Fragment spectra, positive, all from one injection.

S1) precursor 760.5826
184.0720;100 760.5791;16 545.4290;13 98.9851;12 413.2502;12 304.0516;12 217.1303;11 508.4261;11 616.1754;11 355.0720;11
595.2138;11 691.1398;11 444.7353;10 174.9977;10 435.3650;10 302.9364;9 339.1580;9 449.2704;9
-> Probably PC 34:1, C42H82NO8P, as [M+H]+. (p = 0.74). RT 10.1 min.
Annotated peaks: 98.9851 = H4O4P+; 184.0720 = C5H15NO4P+; 449.2704 = C22H42O7P+; 545.4290 = C31H62O5P+; 760.5791 = precursor

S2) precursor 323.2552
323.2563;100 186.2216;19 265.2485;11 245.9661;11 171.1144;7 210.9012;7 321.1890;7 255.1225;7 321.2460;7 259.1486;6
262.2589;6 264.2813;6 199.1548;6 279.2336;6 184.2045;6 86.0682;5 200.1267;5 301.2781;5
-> Best ion formula, uncertain: C20H35O3+. This scan alone may not settle the call. RT 10.5 min.

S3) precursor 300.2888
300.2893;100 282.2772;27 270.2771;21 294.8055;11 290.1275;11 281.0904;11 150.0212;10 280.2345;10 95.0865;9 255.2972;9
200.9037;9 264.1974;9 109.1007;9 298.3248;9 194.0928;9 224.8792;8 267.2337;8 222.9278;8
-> Best ion formula, uncertain: C18H38NO2+. This scan alone may not settle the call. RT 9.3 min.

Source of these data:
Source given for the study: mixed oral bacterial isolates
Instrument: maXis
Material: biofilm extract
Dataset: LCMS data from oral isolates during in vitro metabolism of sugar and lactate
